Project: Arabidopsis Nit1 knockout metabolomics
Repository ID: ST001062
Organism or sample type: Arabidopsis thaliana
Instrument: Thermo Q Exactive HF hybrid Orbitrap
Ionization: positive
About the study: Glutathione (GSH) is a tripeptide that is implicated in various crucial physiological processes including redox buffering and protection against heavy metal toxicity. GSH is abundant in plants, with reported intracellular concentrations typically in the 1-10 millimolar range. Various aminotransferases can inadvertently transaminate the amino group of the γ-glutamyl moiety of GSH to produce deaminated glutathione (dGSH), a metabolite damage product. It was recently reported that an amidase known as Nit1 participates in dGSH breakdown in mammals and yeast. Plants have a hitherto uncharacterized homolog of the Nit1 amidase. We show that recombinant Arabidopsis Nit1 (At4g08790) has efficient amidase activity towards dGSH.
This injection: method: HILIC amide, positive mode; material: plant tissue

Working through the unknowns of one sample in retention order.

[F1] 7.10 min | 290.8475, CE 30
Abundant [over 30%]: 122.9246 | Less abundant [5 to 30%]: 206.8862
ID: Reads as inorganic or metal-containing ion. This scan alone may not settle the call.

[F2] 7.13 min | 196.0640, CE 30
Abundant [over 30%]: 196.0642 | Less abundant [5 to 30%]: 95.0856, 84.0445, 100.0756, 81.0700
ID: Ion formula probably C6H14NO4S+. The spectrum may be mixed.
Fragment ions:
  196.0642: precursor
  100.0756: C5H10NO+ (loss of CH4O3S)
  84.0445: C4H6NO+
  81.0700: C6H9+

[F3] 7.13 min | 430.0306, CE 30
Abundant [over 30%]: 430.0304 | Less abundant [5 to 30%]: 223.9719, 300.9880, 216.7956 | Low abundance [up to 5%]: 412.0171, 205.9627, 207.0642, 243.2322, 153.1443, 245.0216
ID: Reads as inorganic or metal-containing ion.

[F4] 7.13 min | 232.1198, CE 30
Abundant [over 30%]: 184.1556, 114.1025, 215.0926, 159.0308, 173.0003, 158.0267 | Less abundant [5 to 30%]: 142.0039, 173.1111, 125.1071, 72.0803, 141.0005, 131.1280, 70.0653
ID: Neutral losses: NH3 to 215.0926. By mass alone: 125.1071 C7H13N2+, 114.1025 C5H12N3+, 70.0653 C4H8N+.

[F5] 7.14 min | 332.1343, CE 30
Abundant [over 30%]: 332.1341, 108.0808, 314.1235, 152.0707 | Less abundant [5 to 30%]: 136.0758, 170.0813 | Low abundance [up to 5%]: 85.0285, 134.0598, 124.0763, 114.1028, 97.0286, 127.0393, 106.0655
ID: [M+H]+ of C14H21NO8; a weak lead is Pyridoxine + O-Hex, Cc1ncc(COC2OC(CO)C(O)C(O)C2O)c(CO)c1O or something close to it.
Fragment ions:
  332.1341: precursor
  314.1235: C14H20NO7+ (loss of H2O)
  170.0813: C8H12NO3+
  152.0707: C8H10NO2+
  136.0758: C8H10NO+
  108.0808: C7H10N+
  85.0285: C4H5O2+
Candidates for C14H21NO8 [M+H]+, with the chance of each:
  Pyridoxine + O-Hex, Cc1ncc(COC2OC(CO)C(O)C(O)C2O)c(CO)c1O, p=24%
  Cc1ncc(COCC2OC(O)C(O)C(O)C2O)c(CO)c1O, p=6%
  Cc1ncc(COC2(CO)OC(CO)C(O)C2O)c(CO)c1O, p=4%
  other, p=66%

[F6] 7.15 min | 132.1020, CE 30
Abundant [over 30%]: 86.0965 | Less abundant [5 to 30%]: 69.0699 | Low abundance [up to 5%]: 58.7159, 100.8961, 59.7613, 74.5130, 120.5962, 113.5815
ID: Likely formula C6H13NO2 ([M+H]+, ion C6H14NO2+).
Fragment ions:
  86.0965: C5H12N+ (loss of CH2O2)
  69.0699: C5H9+ (loss of CH5NO2)
Candidates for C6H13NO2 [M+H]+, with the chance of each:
  Leucine, CC(C)CC(N)C(=O)O, p=36%
  Isoleucine, CCC(C)C(N)C(=O)O, p=9%
  other, p=55%

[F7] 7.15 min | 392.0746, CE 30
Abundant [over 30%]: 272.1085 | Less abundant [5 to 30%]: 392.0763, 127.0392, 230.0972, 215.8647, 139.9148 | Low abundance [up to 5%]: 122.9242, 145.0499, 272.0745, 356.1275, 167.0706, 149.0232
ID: Composition C16H19KNO8+; not identified further. This ion alone may not settle the call. The spectrum may be mixed.

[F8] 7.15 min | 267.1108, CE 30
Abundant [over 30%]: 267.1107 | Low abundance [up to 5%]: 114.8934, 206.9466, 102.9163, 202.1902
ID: Composition C11H20KN2O3+; not identified further. This ion alone may not settle the call.

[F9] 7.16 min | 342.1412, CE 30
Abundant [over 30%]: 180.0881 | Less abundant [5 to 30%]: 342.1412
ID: Ion formula probably C13H20N5O6+. This scan alone may not settle the call.
Fragment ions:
  342.1412: precursor
  180.0881: C7H10N5O+

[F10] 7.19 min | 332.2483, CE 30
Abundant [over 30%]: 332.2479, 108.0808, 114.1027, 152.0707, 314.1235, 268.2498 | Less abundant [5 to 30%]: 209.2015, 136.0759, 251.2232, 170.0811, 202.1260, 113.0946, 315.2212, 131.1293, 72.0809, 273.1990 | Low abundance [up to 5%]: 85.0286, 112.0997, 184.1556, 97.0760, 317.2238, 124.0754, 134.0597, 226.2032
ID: Neutral losses: NH3 to 315.2212. By mass alone: 131.1293 C5H15N4+, 114.1027 C5H12N3+, 108.0808 C7H10N+, 85.0286 C4H5O2+, 72.0809 C4H10N+.

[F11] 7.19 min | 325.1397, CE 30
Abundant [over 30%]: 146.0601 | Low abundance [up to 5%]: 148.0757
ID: Ion formula probably C15H21N2O6+.
Fragment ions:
  146.0601: C9H8NO+

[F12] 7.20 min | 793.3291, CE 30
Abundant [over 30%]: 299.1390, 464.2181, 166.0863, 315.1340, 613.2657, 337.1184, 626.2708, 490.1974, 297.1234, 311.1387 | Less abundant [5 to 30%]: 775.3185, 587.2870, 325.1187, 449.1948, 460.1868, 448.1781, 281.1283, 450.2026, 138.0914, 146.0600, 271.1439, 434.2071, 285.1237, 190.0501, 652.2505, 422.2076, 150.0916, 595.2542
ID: [M+H]+ of C40H48N4O13; a weak lead is Bn-NCC-2, C=CC1=C(C)C(Cc2[nH]c(C3c4[nH]c(Cc5[nH]c(C=O)c(C)c5CCOC5OC(CO)C(O)C(O)C5O)c(C)c4C(=O)C3C(=O)O)c(CCC(=O)O)c2C)NC1=O or something close to it. Class: Tetrapyrroles and derivatives.
Fragment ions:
  775.3185: C40H47N4O12+ (loss of H2O)
  652.2505: C33H38N3O11+
  626.2708: C32H40N3O10+
  613.2657: C34H37N4O7+
  490.1974: C27H28N3O6+
  464.2181: C26H30N3O5+
  460.1868: C26H26N3O5+
  450.2026: C25H28N3O5+
  449.1948: C25H27N3O5+•
  448.1781: C14H30N3O13+
  434.2071: C25H28N3O4+
  422.2076: C24H28N3O4+
  337.1184: C19H17N2O4+
  325.1187: C18H17N2O4+
  315.1340: C17H19N2O4+
  311.1387: C18H19N2O3+
  299.1390: C17H19N2O3+
  297.1234: C17H17N2O3+
  285.1237: C16H17N2O3+
  281.1283: C17H17N2O2+
  271.1439: C16H19N2O2+
  190.0501: C10H8NO3+
  166.0863: C9H12NO2+
  150.0916: C9H12NO+
  146.0600: C9H8NO+
  138.0914: C8H12NO+
Candidates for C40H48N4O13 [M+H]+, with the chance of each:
  Bn-NCC-2, C=CC1=C(C)C(Cc2[nH]c(C3c4[nH]c(Cc5[nH]c(C=O)c(C)c5CCOC5OC(CO)C(O)C(O)C5O)c(C)c4C(=O)C3C(=O)O)c(CCC(=O)O)c2C)NC1=O, p=33%
  C=CC1=C(C)C(Cc2[nH]c(C3c4[nH]c(Cc5[nH]c(C=O)c(C)c5CCO)c(C)c4C(=O)C3C(=O)O)c(CCC(=O)OC3OC(CO)C(O)C(O)C3O)c2C)NC1=O (in silico), p=3%
  other, p=64%

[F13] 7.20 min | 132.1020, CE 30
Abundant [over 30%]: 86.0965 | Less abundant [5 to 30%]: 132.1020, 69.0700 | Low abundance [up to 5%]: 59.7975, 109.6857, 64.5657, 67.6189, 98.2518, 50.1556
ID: [M+H]+ of C6H13NO2; a weak lead is Isoleucine, CCC(C)C(N)C(=O)O or something close to it.
Fragment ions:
  132.1020: precursor
  86.0965: C5H12N+ (loss of CH2O2)
  69.0700: C5H9+ (loss of CH5NO2)
Candidates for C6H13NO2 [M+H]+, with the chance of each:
  Isoleucine, CCC(C)C(N)C(=O)O, p=53%
  Leucine, CC(C)CC(N)C(=O)O, p=9%
  Norleucine, CCCCC(N)C(=O)O, p=3%
  other, p=35%

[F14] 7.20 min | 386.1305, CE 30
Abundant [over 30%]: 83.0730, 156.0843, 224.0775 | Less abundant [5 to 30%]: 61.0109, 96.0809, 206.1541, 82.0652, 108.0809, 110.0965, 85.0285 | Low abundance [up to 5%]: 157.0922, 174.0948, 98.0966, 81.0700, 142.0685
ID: Likely formula C14H27NO7S2 ([M+H]+, ion C14H28NO7S2+).
Fragment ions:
  224.0775: C8H18NO2S2+
  206.1541: C13H20NO+
  174.0948: C8H16NOS+
  156.0843: C8H14NS+
  110.0965: C7H12N+
  108.0809: C7H10N+
  96.0809: C6H10N+
  85.0285: C4H5O2+
  82.0652: C5H8N+
  61.0109: C2H5S+
Candidates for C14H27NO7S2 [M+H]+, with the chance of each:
  CS(=O)CCCCCCC(=NO)SC1OC(CO)C(O)C(O)C1O, p=16%
  CSCCCCCCC(=NO)S(=O)C1OC(CO)C(O)C(O)C1O (in silico), p=4%
  other, p=80%

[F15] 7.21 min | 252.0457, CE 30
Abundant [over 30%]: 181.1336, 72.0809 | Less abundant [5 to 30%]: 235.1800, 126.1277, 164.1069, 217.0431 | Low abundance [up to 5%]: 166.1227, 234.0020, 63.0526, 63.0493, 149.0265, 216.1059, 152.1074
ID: Not annotated. The spectrum may be mixed.

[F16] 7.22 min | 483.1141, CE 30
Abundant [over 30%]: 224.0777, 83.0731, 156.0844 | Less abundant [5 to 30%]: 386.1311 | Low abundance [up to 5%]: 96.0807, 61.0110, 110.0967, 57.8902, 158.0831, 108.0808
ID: Tentatively (Methylsulfinyl)hexyl glucosinolate, C[S+]([O-])CCCCCCC(=NOS(=O)(=O)O)SC1OC(CO)C(O)C(O)C1O (C14H27NO10S3, [M+NH4]+).
Fragment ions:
  386.1311: C14H28NO7S2+ (loss of H3NO3S)
  224.0777: C8H18NO2S2+
  156.0844: C8H14NS+
  96.0807: C6H10N+
Candidates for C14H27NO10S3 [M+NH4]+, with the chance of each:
  (Methylsulfinyl)hexyl glucosinolate, C[S+]([O-])CCCCCCC(=NOS(=O)(=O)O)SC1OC(CO)C(O)C(O)C1O, p=64%
  other, p=36%

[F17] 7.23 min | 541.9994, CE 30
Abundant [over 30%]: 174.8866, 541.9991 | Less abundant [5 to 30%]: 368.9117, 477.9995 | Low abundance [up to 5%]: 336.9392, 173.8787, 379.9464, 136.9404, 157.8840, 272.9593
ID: Reads as inorganic or metal-containing ion.

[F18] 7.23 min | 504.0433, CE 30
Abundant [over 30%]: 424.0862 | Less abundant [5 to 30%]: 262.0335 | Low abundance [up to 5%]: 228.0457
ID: Tentatively (Methylsulfinyl)hexyl glucosinolate, C[S+]([O-])CCCCCCC(=NOS(=O)(=O)O)SC1OC(CO)C(O)C(O)C1O (C14H27NO10S3, [M+K]+). Class: Organooxygen compounds. This ion alone may not settle the call.
Fragment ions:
  424.0862: C14H27KNO7S2+ (loss of SO3)
  228.0457: C8H15KNO2S+

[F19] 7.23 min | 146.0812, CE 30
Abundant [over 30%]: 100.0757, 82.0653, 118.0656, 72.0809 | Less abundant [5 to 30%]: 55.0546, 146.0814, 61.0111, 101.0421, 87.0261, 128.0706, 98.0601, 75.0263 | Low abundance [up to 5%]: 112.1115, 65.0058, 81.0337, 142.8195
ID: Likely formula C6H11NO3 ([M+H]+, ion C6H12NO3+). Class: Carboxylic acids and derivatives. The spectrum may be mixed.
Fragment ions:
  146.0814: precursor
  128.0706: C6H10NO2+ (loss of H2O)
  100.0757: C5H10NO+ (loss of CH2O2)
  98.0601: C5H8NO+ (loss of CH4O2)
  82.0653: C5H8N+ (loss of CH2O2 + H2O)
  72.0809: C4H10N+ (loss of C2H2O3)
  55.0546: C4H7+ (loss of C2H5NO3)
Candidates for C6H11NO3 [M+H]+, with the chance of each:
  O=C(O)C1CCC(O)CN1, p=13%
  [(2R,3S,4R)-3-hydroxy-4-methylpyrrolidin-2-yl] formate, CC1CNC(OC=O)C1O, p=5%
  CN1CC(O)CC1C(=O)O, p=4%
  other, p=78%
